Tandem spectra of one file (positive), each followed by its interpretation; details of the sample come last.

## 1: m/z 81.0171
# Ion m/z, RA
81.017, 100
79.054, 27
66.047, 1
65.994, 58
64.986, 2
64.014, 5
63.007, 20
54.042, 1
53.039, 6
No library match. Formula: undetermined. Mass differences fit H2O to 63.007. Observed at 437 s.

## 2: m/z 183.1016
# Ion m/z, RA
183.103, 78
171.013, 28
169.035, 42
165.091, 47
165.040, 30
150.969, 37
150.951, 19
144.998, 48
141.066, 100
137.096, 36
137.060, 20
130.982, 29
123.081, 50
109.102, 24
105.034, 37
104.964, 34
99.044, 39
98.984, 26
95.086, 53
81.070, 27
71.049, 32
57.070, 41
Ion formula C10H15O3+; adduct and structure open. Observed at 437 s.
Fragment ions: 183.103 precursor | 165.091 C10H13O2+ loss of H2O | 137.096 C9H13O+ loss of CH2O2 | 137.060 C8H9O2+ loss of C2H6O | 123.081 C8H11O+ loss of C2H4O2 | 109.102 C8H13+ loss of C2H2O3 | 105.034 C7H5O+ loss of C3H10O2 | 99.044 C5H7O2+ loss of C5H8O | 95.086 C7H11+ loss of C3H4O3 | 81.070 C6H9+ | 71.049 C4H7O+ | 57.070 C4H9+

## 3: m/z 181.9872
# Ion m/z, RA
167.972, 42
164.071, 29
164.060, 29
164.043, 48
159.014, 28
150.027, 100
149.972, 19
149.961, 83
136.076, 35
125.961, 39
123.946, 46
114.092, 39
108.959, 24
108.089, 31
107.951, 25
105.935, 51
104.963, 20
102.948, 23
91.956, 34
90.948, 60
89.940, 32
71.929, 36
Likely iron adduct ion: FeC3H10O5+. Observed at 438 s.

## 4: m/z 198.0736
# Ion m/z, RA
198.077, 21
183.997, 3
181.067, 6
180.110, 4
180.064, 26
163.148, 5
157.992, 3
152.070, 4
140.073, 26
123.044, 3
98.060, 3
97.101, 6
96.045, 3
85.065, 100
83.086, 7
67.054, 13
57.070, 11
Ion formula probably C9H12NO4+. Observed at 438 s.
Fragment ions: 198.077 precursor | 152.070 C8H10NO2+ loss of CH2O2 | 85.065 C5H9O+ | 83.086 C6H11+ | 67.054 C5H7+ | 57.070 C4H9+

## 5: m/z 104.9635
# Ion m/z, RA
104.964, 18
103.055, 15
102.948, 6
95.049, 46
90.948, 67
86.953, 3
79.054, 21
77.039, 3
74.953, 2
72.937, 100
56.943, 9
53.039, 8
Likely iron adduct ion: FeCH5O2+. Observed at 439 s.

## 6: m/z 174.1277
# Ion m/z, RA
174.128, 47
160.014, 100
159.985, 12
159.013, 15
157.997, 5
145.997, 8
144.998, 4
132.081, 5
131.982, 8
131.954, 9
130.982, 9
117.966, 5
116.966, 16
Ion formula probably C12H16N+. This spectrum alone may not be enough to confirm it. Much of the strong signal is not assigned to this ion. Observed at 439 s.

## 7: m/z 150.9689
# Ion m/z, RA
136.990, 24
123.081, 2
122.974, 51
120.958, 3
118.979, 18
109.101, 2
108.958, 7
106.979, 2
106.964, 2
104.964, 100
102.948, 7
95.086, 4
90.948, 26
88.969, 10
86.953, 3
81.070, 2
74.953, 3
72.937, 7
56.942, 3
Likely inorganic or metal-containing ion. Observed at 439 s.

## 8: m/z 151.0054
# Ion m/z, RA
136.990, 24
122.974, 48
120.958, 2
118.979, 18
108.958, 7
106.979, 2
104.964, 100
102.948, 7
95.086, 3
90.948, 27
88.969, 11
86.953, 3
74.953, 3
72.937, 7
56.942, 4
Likely inorganic or metal-containing ion. Observed at 440 s.

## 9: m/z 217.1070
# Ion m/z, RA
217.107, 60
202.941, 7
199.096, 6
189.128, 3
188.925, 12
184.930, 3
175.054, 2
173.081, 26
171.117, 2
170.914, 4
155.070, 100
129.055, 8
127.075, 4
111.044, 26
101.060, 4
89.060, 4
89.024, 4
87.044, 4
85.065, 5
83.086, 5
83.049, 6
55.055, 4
Ion C10H17O5+, likely [M+H]+ of C10H16O5; structure open. Observed at 442 s.
Possible structures (probability): Lactone G (AA-DEG), O=C1CCCCC(=O)OCCOCCO1 as [M+H]+, p=21% | bis(2-hydroxyethyl) hexanedioate, O=C(CCCCC(=O)OCCO)OCCO as [M+H-H2O]+, p=6% | something else, p=73%
Fragment ions: 217.107 precursor | 199.096 C10H15O4+ loss of H2O | 173.081 C8H13O4+ loss of C2H4O | 155.070 C8H11O3+ loss of C2H6O2 | 129.055 C6H9O3+ loss of C4H8O2 | 111.044 C6H7O2+ | 101.060 C5H9O2+ | 85.065 C5H9O+ | 83.086 C6H11+ | 83.049 C5H7O+ | 55.055 C4H7+

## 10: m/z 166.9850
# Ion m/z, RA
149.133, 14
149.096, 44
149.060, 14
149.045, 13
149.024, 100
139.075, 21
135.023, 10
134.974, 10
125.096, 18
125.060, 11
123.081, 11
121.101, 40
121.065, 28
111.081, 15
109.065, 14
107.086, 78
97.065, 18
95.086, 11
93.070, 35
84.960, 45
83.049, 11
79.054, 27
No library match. Formula: undetermined. Observed at 443 s.

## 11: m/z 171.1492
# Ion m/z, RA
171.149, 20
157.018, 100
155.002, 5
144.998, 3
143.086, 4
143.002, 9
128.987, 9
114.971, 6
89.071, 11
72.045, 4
Ion formula probably C9H19N2O+. Much of the strong signal is not assigned to this ion. Observed at 443 s.

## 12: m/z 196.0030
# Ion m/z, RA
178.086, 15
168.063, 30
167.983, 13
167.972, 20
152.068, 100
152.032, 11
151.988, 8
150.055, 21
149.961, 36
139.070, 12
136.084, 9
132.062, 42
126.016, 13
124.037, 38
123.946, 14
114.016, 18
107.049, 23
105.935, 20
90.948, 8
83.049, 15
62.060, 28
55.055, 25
Likely iron adduct ion: FeC4H12O5+. A better scan would help confirm this. Observed at 443 s.

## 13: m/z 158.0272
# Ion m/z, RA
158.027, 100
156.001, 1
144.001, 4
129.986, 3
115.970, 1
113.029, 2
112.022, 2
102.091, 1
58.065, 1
Ion formula probably C6H8NO2S+. A better scan would help confirm this. Observed at 443 s.

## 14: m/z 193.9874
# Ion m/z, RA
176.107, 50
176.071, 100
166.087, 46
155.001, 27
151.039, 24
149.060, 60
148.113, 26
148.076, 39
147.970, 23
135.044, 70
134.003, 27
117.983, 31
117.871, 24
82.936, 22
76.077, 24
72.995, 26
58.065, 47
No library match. Formula: undetermined. Observed at 444 s.

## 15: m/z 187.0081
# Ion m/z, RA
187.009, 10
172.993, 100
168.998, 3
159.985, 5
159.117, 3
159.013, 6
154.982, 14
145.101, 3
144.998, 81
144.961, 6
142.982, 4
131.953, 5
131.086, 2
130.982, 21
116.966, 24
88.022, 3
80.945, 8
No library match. Formula: undetermined. Mass differences fit CH4O to 154.982, C2H2O to 144.998. Observed at 445 s.

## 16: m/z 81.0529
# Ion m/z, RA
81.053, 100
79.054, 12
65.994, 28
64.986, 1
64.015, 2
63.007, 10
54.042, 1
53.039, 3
Ion formula probably C5H6N+. The selected precursor is its M+1 isotope peak. Observed at 446 s.

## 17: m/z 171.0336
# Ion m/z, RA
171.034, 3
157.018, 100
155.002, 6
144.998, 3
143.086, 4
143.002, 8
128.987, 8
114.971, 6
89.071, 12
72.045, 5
Likely calcium adduct ion: CaC7H10NNa+. Observed at 446 s.

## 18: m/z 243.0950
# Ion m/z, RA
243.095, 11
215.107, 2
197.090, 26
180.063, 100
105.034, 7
Tentatively N(6)-trifluoroacetyl-lysine, NC(CCCCNC(=O)C(F)(F)F)C(=O)O (C8H13F3N2O3, [M+H]+). Class: Carboxylic acids and derivatives. Observed at 446 s.
Possible structures for C8H13F3N2O3 [M+H]+ (probability): N(6)-trifluoroacetyl-lysine, NC(CCCCNC(=O)C(F)(F)F)C(=O)O, p=64% | something else, p=36%
Fragment ions: 243.095 precursor | 197.090 C7H12F3N2O+ loss of CH2O2 | 180.063 C7H9F3NO+ loss of CH5NO2 | 105.034 C7H5O+

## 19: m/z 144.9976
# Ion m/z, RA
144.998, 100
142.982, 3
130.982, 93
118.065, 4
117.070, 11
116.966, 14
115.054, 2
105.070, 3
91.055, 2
Likely inorganic or metal-containing ion. Observed at 448 s.

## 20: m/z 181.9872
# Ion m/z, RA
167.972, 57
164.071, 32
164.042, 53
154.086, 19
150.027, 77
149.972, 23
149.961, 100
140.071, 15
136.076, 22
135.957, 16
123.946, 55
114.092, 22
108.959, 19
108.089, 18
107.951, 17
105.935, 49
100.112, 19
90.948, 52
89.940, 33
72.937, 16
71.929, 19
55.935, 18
Likely inorganic or metal-containing ion. Observed at 449 s.

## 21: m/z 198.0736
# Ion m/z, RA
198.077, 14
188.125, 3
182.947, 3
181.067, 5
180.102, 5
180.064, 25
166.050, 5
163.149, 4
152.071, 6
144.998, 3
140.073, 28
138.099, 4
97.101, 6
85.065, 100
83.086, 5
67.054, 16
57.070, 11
Ion formula probably C9H12NO4+. Observed at 449 s.
Fragment ions: 198.077 precursor | 166.050 C8H8NO3+ loss of CH4O | 152.071 C8H10NO2+ loss of CH2O2 | 85.065 C5H9O+ | 83.086 C6H11+ | 67.054 C5H7+ | 57.070 C4H9+

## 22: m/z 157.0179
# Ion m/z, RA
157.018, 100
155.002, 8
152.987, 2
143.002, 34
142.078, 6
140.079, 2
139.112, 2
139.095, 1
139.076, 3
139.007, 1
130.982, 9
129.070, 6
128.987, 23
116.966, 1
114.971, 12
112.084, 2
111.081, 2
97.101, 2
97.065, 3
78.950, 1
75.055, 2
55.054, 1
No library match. Formula: undetermined. Mass differences fit C2H4 to 128.987, C3H6 to 114.971. Observed at 449 s.

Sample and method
Instrument: Q Exactive HF
Material: river surface water
Method: LC-HRMS Q Exactive HF, positive mode
Setting: river, Luxembourg monitoring
Extract: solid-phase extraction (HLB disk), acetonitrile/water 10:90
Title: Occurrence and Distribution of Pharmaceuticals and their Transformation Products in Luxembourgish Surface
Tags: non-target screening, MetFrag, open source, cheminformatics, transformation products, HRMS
